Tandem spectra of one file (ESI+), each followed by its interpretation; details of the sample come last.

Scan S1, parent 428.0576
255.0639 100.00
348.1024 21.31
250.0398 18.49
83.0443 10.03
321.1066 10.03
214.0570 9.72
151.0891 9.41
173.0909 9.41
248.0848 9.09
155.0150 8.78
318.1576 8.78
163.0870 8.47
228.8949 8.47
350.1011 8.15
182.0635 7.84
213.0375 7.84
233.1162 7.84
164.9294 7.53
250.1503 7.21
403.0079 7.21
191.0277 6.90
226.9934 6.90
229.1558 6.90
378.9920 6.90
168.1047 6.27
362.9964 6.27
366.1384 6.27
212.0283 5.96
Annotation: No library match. Formula candidates: C16H18N3O7S2+ (score 0.09, explains 75%). Losses from the precursor: SO3 to 348.1024. It comes off at 2.4 min.

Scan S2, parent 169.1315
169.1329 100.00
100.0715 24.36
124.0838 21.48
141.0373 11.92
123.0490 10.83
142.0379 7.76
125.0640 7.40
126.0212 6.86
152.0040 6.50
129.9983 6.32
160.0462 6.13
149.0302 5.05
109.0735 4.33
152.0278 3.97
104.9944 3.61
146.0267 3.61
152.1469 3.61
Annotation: The ion is C9H17N2O+. A better scan would help confirm this. It comes off at 0.3 min.

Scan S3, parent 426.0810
346.1215 100.00 C17H20N3O3S+ loss of SO3
426.0781 56.84 C17H20N3O6S2+ precursor
182.0617 16.50 C9H12NOS+
347.1232 15.21
313.1481 10.33
136.0728 9.61
165.0642 9.61 C8H9N2O2+
120.0748 9.04 C3H10N3O2+
151.0955 7.32
314.1474 6.88 C17H20N3O3+
251.1266 6.46 C14H19O4+
405.1216 5.31
182.0853 4.73
251.1766 4.73
300.9891 4.73
348.1417 4.45
168.1093 4.30
297.1125 4.30
240.0342 4.02 C7H14NO4S2+
323.0521 4.02 C14H15N2O3S2+
347.0952 4.02
290.1403 3.73
300.9331 3.59
154.0812 3.44
167.0692 3.44
182.0023 3.30
260.0518 3.30
298.1407 3.30
Annotation: Likely formula C17H19N3O6S2 ([M+H]+, ion C17H20N3O6S2+). A better scan would help confirm this. It comes off at 2.5 min.

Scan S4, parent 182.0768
165.0519 100.00 C7H10NaO3+ loss of NH3
136.0723 91.50 C6H11NNaO+ loss of CH2O2
182.0766 58.59 C7H13NNaO3+ precursor
147.0410 19.56
123.0409 18.23 C5H8NaO2+ loss of C2H5NO
119.0458 11.05 C6H8NaO+ loss of CH5NO2
137.0751 8.39
166.0556 6.30
154.0686 5.51
141.9556 3.80
159.9693 3.15
Annotation: Ion formula probably C7H13NNaO3+. A better scan would help confirm this. It comes off at 0.4 min.

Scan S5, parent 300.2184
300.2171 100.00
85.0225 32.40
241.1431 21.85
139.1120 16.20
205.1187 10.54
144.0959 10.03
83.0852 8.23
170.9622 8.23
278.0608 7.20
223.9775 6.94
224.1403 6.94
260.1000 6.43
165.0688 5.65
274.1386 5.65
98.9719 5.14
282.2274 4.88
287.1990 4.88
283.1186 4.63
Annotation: Ion formula probably C16H30NO4+. A better scan would help confirm this. It comes off at 3.1 min.

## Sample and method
Organism or sample type: Homo sapiens
Instrument: maXis
Clinical group: healthy
Material: urine
Title: DrugMetabolism
Repository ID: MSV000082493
